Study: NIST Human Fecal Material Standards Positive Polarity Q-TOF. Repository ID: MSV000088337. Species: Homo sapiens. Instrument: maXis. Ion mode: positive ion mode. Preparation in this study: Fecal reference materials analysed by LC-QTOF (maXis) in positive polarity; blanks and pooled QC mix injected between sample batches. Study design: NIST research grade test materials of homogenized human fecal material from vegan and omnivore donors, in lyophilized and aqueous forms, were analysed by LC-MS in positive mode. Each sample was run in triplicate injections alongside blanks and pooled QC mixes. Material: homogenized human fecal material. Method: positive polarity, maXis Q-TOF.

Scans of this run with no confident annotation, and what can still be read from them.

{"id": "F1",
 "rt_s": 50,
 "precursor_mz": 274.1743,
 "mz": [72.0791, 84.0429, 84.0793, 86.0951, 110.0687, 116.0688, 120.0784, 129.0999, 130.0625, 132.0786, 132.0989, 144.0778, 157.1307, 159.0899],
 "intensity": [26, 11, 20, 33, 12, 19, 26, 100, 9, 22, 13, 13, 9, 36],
 "assignment": ["C4H10N+", "C4H6NO+ (loss of C8H18N2O3)", "C5H10N+ (loss of C7H14N2O4)", "C5H12N+ (loss of C7H12N2O4)", "", "C5H10NO2+ (loss of C7H14N2O2)", "", "C6H13N2O+ (loss of C6H11NO3)", "C9H8N+ (loss of C3H16N2O4)", "C9H10N+ (loss of C3H14N2O4)", "", "", "C8H17N2O+ (loss of C4H7NO3)", "C10H11N2+ (loss of C2H13NO4)"]}
Call: Tentative composition C12H24N3O4+. This scan alone may not settle the call. (p = 0.67)

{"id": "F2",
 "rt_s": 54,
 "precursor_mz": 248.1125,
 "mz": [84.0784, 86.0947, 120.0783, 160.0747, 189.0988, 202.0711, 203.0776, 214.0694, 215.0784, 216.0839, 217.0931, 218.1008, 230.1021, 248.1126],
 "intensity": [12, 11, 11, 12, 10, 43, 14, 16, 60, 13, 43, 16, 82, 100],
 "assignment": ["", "", "", "", "", "C9H8N5O+ (loss of C2H6O)", "", "C10H8N5O+ (loss of CH6O)", "", "", "", "C10H12N5O+ (loss of CH2O)", "C11H12N5O+ (loss of H2O)", ""]}
Call: Tentative composition C11H14N5O2+. (p = 0.55).
Ranked candidates for C11H13N5O2 [M+H]+: CC(CO)c1cn2c3nc[nH]c3c(=O)n(C)c2n1 (in silico): 13%; other: 87%

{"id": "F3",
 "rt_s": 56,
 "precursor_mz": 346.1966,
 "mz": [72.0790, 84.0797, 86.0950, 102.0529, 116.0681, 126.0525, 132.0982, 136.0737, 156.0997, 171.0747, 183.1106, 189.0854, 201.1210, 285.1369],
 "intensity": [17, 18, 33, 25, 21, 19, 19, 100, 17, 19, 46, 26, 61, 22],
 "assignment": ["C4H10N+", "C5H10N+", "C5H12N+", "C4H8NO2+", "C5H10NO2+", "C6H8NO2+", "", "C8H10NO+", "C8H14NO2+ (loss of C7H14N2O4)", "C7H11N2O3+ (loss of C8H17NO3)", "C9H15N2O2+ (loss of C6H13NO4)", "C7H13N2O4+ (loss of C8H15NO2)", "C9H17N2O3+ (loss of C6H11NO3)", ""]}
Call: [M+H]+ of C15H27N3O6; a weak lead is Glu-Val-Val, CC(C)C(NC(=O)C(NC(=O)C(N)CCC(=O)O)C(C)C)C(=O)O or something close to it. (p = 0.50).
Ranked candidates for C15H27N3O6 [M+H]+: Glu-Val-Val, CC(C)C(NC(=O)C(NC(=O)C(N)CCC(=O)O)C(C)C)C(=O)O: 41%; Val-Glu-Val, CC(C)C(N)C(=O)NC(CCC(=O)O)C(=O)NC(C(=O)O)C(C)C: 5%; other: 54%

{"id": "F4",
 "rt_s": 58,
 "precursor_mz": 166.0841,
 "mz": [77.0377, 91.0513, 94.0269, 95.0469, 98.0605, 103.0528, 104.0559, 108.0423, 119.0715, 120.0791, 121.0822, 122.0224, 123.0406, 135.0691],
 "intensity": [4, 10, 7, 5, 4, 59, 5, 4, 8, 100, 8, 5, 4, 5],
 "assignment": ["C6H5+ (loss of C3H7NO2)", "", "C5H4NO+ (loss of C4H8O)", "C6H7O+ (loss of C3H5NO)", "", "C8H7+ (loss of CH5NO2)", "", "", "", "", "", "C6H4NO2+ (loss of C3H8)", "", ""]}
Call: [M+H]+ of C9H11NO2; best candidate, uncertain: Phenylalanine, NC(Cc1ccccc1)C(=O)O. Likely class: Carboxylic acids and derivatives. (p = 0.69).
Ranked candidates for C9H11NO2 [M+H]+: Phenylalanine, NC(Cc1ccccc1)C(=O)O: 69%; other: 31%

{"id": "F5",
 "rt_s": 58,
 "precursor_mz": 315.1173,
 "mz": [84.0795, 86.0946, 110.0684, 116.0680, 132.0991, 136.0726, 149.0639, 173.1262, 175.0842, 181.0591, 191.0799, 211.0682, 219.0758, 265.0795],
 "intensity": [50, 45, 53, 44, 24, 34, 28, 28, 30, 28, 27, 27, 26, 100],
 "assignment": ["C5H10N+", "C5H12N+", "", "", "", "", "", "", "C10H11N2O+ (loss of C3H8O6)", "C8H9N2O3+ (loss of C5H10O4)", "C10H11N2O2+ (loss of C3H8O5)", "C9H11N2O4+ (loss of C4H8O3)", "", "C12H13N2O5+ (loss of CH6O2)"]}
Call: Tentative composition C13H19N2O7+. (p = 0.69).
Ranked candidates for C13H18N2O7 [M+H]+: COC1=C(NC(CO)C(=O)O)CC(CO)=CC1=NCC(=O)O: 8%; COC(=O)NN1C(C)=C(C(=O)OC)C2(CCOC2=O)C1(C)O: 3%; other: 89%

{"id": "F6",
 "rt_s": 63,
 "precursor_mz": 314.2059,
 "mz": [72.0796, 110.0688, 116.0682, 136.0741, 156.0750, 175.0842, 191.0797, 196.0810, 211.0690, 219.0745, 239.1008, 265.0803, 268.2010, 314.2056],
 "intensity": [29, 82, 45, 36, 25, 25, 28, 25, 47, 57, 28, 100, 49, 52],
 "assignment": ["C4H10N+", "C5H8N3+", "C5H10NO2+ (loss of C10H18N2O2)", "C8H10NO+ (loss of C7H18N2O3)", "C6H10N3O2+ (loss of C9H18O2)", "", "", "", "", "", "", "", "C14H26N3O2+ (loss of CH2O2)", "C15H28N3O4+ (precursor)"]}
Call: C15H28N3O4+; most likely C15H27N3O4 as [M+H]+. No structure assigned. This scan alone may not settle the call. (p = 0.76)

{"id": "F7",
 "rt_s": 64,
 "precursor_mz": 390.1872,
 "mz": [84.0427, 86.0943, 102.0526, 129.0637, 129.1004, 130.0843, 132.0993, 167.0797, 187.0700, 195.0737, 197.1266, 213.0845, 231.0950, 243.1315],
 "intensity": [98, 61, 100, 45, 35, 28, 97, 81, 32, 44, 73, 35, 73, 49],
 "assignment": ["C4H6NO+", "C5H12N+", "C4H8NO2+", "C5H9N2O2+", "C6H13N2O+", "C6H12NO2+", "C6H14NO2+", "C8H11N2O2+", "C7H11N2O4+", "C9H11N2O3+ (loss of C7H17NO5)", "C10H17N2O2+ (loss of C6H11NO6)", "C9H13N2O4+ (loss of C7H15NO4)", "C9H15N2O5+ (loss of C7H13NO3)", "C11H19N2O4+ (loss of C5H9NO4)"]}
Call: [M+H]+ of C16H27N3O8; a weak lead is Glu-Glu-Ile, CCC(C)C(NC(=O)C(CCC(=O)O)NC(=O)C(N)CCC(=O)O)C(=O)O or something close to it. (p = 0.51).
Ranked candidates for C16H27N3O8 [M+H]+: Glu-Glu-Leu, CC(C)CC(NC(=O)C(CCC(=O)O)NC(=O)C(N)CCC(=O)O)C(=O)O: 30%; Glu-Glu-Ile, CCC(C)C(NC(=O)C(CCC(=O)O)NC(=O)C(N)CCC(=O)O)C(=O)O: 8%; other: 62%

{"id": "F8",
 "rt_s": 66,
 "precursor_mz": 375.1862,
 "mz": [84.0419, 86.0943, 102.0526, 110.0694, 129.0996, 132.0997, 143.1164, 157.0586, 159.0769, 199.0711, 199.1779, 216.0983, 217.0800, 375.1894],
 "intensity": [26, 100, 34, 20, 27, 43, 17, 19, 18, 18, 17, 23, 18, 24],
 "assignment": ["", "C5H12N+", "", "C5H8N3+", "C6H13N2O+", "C6H14NO2+", "C7H15N2O+", "C6H9N2O3+", "", "", "C11H23N2O+ (loss of C4H4N2O6)", "C13H14NO2+ (loss of C2H13N3O5)", "C8H13N2O5+ (loss of C7H14N2O2)", ""]}
Call: Tentative composition C15H27N4O7+. This scan alone may not settle the call. (p = 0.72)

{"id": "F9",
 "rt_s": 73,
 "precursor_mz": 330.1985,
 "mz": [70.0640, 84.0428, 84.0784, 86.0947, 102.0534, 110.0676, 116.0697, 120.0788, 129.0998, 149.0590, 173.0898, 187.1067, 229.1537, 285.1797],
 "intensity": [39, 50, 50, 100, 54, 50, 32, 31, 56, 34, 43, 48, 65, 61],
 "assignment": ["C4H8N+", "C4H6NO+", "", "C5H12N+", "C4H8NO2+", "", "C5H10NO2+", "", "C6H13N2O+", "C9H9O2+ (loss of C6H19N3O3)", "C7H13N2O3+ (loss of C8H15NO2)", "C8H15N2O3+ (loss of C7H13NO2)", "C11H21N2O3+ (loss of C4H7NO2)", "C14H25N2O4+ (loss of CH3NO)"]}
Call: Tentative composition C15H28N3O5+. This scan alone may not settle the call. (p = 0.52)

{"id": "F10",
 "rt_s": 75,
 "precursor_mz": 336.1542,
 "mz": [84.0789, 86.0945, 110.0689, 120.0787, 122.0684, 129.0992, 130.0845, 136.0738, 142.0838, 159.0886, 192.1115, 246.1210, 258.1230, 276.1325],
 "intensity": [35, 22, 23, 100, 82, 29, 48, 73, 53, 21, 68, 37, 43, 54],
 "assignment": ["C5H10N+", "C5H12N+", "C5H8N3+", "", "", "", "C6H12NO2+", "C8H10NO+", "C7H12NO2+ (loss of C9H10N2O3)", "C10H11N2+ (loss of C6H11NO5)", "C10H14N3O+ (loss of C6H8O4)", "C13H16N3O2+ (loss of C3H6O3)", "", ""]}
Call: C16H22N3O5+; most likely C16H21N3O5 as [M+H]+. No structure assigned. This scan alone may not settle the call. (p = 0.80)

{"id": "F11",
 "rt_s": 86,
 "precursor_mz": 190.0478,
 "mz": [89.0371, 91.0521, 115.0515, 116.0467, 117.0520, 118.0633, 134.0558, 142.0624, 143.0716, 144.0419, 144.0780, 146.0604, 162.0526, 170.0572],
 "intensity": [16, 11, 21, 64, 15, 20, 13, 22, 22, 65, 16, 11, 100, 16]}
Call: Losses from the precursor: CO to 162.0526, CH2O2 to 144.0419, C2H2O3 to 116.0467. Formula candidates: C10H8NO3+, score 0.82. If right, neutral C10H7NO3, [M+H]+. Assuming C10H8NO3+: peaks explained: 162.0526 C9H8NO2+, 144.0419 C9H6NO+, 118.0633 C8H8N+, 91.0521 C7H7+, 89.0371 C7H5+.

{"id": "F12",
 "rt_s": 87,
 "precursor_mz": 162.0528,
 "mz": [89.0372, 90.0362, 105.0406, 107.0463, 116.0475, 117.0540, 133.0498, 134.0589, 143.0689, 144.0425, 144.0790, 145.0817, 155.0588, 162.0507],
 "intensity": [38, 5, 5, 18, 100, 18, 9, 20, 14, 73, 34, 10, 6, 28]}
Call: Losses from the precursor: H2O to 144.0425, CH2O2 to 116.0475. Small ions: 117.0540 C5H9O3+, 89.0372 C7H5+.

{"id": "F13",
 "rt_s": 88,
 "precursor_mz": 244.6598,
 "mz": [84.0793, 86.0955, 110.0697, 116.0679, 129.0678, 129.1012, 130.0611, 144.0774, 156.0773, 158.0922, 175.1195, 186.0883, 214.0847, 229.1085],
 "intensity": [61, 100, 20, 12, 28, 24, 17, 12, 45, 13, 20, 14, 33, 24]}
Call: No annotation.

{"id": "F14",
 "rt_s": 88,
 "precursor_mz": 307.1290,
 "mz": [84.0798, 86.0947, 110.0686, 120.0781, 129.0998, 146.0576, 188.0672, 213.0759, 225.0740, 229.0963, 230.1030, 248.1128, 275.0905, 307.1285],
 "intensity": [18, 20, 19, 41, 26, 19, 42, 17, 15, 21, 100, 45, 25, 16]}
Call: Small ions: 86.0947 C5H12N+, 84.0798 C5H10N+. Often a marker: 84.0798 (lysine or pipecolate immonium); isomers are possible. Formula candidates: C15H19N2O5+, score 0.27.

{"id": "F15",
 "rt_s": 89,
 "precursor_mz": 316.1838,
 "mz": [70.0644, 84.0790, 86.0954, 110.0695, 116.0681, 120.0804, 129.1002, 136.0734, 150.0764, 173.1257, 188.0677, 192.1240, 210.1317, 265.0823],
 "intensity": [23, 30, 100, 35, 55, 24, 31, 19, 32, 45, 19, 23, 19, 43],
 "assignment": ["C4H8N+", "C5H10N+", "C5H12N+", "C5H8N3+", "C5H10NO2+", "", "C6H13N2O+ (loss of C8H13NO4)", "C8H10NO+ (loss of C6H16N2O4)", "", "C8H17N2O2+ (loss of C6H9NO3)", "C11H10NO2+ (loss of C3H16N2O3)", "", "C8H20NO5+ (loss of C6H6N2)", ""]}
Call: C14H26N3O5+; most likely C14H25N3O5 as [M+H]+. No structure assigned. (p = 0.78)
